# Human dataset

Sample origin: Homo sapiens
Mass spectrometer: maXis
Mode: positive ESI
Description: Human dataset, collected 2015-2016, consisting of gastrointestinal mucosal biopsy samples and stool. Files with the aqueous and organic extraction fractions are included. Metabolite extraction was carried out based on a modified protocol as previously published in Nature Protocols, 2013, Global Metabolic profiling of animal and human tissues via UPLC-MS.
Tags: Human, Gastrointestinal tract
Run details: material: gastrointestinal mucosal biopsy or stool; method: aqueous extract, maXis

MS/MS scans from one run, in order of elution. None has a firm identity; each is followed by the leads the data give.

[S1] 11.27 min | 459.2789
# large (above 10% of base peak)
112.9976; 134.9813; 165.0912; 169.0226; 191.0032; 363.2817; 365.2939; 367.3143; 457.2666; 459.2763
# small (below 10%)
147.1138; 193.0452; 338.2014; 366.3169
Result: Unknown.

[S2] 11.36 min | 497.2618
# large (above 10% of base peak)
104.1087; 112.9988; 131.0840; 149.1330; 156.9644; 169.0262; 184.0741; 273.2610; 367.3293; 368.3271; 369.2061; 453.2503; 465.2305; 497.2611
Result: Low-mass fragments fit 149.1330 C11H17+.

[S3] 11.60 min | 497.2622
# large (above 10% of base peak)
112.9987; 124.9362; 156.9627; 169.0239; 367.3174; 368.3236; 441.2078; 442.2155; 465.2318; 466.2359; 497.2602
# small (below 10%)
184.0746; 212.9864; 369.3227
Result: No confident match or formula.

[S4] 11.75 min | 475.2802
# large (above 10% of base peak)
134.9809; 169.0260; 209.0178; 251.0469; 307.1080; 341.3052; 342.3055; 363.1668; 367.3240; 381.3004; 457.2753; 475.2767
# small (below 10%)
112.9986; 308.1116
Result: [M+Na]+ of C22H45O7P; a weak lead is CCCCCCCCCCCCCCCCCC(=O)OCC(O)COP(=O)(O)OC or something close to it.

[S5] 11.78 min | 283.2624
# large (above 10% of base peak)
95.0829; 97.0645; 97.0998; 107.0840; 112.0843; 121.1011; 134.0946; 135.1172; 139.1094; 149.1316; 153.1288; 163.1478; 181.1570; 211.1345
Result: Best ion formula, uncertain: C18H35O2+. This scan alone may not settle the call.

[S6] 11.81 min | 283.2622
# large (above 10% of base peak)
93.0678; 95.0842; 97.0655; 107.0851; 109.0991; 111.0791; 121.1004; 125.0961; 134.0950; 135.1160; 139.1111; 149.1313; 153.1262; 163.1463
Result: Best ion formula, uncertain: C18H35O2+. This scan alone may not settle the call.

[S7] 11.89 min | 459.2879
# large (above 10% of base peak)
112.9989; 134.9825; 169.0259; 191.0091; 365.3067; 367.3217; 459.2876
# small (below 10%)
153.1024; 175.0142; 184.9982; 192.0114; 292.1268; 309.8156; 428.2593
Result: Low-mass fragments fit 153.1024 C8H13N2O+.

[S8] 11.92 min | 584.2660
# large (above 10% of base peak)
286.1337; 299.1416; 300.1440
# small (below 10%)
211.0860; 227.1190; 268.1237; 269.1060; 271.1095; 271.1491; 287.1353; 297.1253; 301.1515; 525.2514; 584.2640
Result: Formula candidates: C23H42N3O14+ (92% of fragment height).

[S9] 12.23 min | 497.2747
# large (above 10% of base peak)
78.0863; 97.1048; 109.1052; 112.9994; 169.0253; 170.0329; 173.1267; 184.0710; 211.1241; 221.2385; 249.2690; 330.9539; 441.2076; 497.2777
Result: Unknown.

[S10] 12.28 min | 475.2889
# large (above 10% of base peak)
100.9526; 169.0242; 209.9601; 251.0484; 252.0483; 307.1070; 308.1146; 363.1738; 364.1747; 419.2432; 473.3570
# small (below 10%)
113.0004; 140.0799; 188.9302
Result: Not annotated.

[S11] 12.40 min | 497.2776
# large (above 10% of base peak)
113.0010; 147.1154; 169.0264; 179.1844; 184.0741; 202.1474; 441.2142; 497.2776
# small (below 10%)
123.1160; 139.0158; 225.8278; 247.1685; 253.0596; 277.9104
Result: Mass differences fit C4H8 to 441.2142. Low-mass fragments fit 123.1160 C9H15+.

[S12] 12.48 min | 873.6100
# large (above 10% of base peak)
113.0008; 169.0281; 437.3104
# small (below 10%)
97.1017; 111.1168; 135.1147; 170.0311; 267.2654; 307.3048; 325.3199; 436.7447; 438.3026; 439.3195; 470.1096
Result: Best ion formula, uncertain: C50H86N2O8P+. Another ion of the same compound would help confirm this. (p = 0.60).
Peak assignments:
- 97.1017: C7H13+
- 111.1168: C8H15+
- 325.3199: C20H41N2O+

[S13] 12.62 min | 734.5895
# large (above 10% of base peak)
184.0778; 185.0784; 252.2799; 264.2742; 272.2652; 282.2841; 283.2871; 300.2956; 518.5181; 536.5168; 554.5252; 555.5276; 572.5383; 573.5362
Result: Mass differences fit C6H10O5 to 572.5383, C6H12O6 to 554.5252.

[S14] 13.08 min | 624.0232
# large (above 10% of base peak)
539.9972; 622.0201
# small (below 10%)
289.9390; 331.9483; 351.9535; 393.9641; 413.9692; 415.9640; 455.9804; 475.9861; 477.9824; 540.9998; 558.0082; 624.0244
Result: Likely inorganic or metal-containing ion. This scan alone may not settle the call. (p = 0.77)

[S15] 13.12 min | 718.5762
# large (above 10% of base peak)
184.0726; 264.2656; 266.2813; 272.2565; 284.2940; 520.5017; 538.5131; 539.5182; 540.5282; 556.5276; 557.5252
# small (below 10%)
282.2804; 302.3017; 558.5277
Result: Ion formula C40H80NO9+; adduct and structure open. Likely class: Sphingolipids. (p = 1.00).
Peak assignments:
- 184.0726: C9H12O4+•
- 272.2565: C16H34NO2+
- 284.2940: C18H38NO+
- 520.5017: C38H64+•
- 539.5182: C38H67O+
- 540.5282: C38H68O+•
- 556.5276: C34H70NO4+
- 557.5252: C38H69O2+

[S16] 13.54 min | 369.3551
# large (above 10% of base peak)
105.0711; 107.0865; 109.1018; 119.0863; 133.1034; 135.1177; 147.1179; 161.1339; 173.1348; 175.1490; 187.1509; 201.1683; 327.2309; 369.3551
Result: Low-mass fragments fit 109.1018 C8H13+.

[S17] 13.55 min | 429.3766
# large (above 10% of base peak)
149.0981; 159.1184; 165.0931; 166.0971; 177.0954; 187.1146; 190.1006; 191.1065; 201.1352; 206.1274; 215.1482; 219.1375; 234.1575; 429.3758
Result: No annotation.

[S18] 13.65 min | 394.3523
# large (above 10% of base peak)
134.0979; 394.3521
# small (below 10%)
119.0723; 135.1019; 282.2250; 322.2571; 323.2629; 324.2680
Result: Best ion formula, uncertain: C21H48NO5+. The call may need more than this one scan.

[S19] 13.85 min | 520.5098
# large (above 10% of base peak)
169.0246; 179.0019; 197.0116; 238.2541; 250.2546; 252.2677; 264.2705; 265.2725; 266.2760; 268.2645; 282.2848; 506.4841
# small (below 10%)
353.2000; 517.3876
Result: Best ion formula, uncertain: C34H66NO2+. This scan alone may not settle the call.

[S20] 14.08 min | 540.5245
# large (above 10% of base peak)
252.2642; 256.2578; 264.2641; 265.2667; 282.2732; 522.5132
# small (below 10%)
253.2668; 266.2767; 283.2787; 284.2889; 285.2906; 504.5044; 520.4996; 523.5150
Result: Best ion formula, uncertain: C34H68NO3+. The selected precursor is its M+2 isotope peak.

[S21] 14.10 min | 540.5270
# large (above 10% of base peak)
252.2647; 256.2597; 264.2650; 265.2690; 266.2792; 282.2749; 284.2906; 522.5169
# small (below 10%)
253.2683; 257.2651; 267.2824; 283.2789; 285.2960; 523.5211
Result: Ion formula C34H68NO3+; adduct and structure open. The selected precursor is its M+2 isotope peak.

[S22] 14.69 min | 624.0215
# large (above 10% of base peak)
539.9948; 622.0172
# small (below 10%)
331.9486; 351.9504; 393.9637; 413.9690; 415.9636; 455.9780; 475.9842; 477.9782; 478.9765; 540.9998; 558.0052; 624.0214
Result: Likely inorganic or metal-containing ion. (p = 0.80)

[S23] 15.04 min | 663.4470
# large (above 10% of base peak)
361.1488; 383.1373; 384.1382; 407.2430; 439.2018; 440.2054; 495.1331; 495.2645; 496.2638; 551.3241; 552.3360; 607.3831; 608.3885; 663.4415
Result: Tentatively Tris(2,4-di-tert-butylphenyl)phosphate, CC(C)(C)c1ccc(OP(=O)(Oc2ccc(C(C)(C)C)cc2C(C)(C)C)Oc2ccc(C(C)(C)C)cc2C(C)(C)C)c(C(C)(C)C)c1 (C42H63O4P, [M+H]+). Likely class: Organic phosphoric acids and derivatives. (p = 0.60).
Peak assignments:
- 383.1373: C22H24O4P+
- 439.2018: C26H32O4P+
- 495.2645: C30H40O4P+
- 551.3241: C34H48O4P+
- 552.3360: C34H49O4P+•
Candidates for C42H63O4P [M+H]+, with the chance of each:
- Tris(2,4-di-tert-butylphenyl)phosphate, CC(C)(C)c1ccc(OP(=O)(Oc2ccc(C(C)(C)C)cc2C(C)(C)C)Oc2ccc(C(C)(C)C)cc2C(C)(C)C)c(C(C)(C)C)c1 (0.60)
- none of these (0.40)

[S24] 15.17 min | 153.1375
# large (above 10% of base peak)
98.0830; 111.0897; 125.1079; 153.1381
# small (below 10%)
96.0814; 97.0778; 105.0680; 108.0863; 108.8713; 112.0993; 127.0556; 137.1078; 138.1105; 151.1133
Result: Best ion formula, uncertain: C9H17N2+. This scan alone may not settle the call.

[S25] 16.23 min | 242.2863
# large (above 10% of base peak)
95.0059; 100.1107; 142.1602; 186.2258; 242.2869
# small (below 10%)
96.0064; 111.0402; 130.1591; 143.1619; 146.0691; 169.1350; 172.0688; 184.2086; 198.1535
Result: Low-mass fragments fit 130.1591 C8H20N+.

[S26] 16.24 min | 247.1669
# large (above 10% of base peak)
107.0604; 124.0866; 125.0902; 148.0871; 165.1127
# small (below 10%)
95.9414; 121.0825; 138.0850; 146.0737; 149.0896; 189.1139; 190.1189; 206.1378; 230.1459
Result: Best ion formula, uncertain: C12H19N6+. (p = 0.74).
Peak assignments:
- 107.0604: C6H7N2+
- 124.0866: C6H10N3+
- 148.0871: C8H10N3+ loss of C4H9N3
- 165.1127: C8H13N4+ loss of C4H6N2
- 189.1139: C10H13N4+ loss of C2H6N2

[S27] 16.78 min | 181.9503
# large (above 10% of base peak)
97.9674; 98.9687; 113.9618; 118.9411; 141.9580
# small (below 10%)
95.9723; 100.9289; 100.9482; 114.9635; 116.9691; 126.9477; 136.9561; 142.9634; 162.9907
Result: Likely inorganic or metal-containing ion. (p = 0.80)

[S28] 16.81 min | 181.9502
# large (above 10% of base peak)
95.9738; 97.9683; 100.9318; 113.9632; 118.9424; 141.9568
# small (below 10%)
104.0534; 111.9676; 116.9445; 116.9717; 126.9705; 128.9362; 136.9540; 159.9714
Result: Likely inorganic or metal-containing ion. (p = 0.80)

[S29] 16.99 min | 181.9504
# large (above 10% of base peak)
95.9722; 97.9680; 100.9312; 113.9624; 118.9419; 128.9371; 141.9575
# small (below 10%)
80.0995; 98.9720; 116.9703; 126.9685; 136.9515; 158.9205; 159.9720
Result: Likely inorganic or metal-containing ion. (p = 0.80)

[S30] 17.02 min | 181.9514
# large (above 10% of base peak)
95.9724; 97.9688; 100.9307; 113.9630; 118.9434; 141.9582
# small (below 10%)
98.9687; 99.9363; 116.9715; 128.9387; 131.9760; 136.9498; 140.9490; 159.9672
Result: Likely inorganic or metal-containing ion. (p = 0.80)
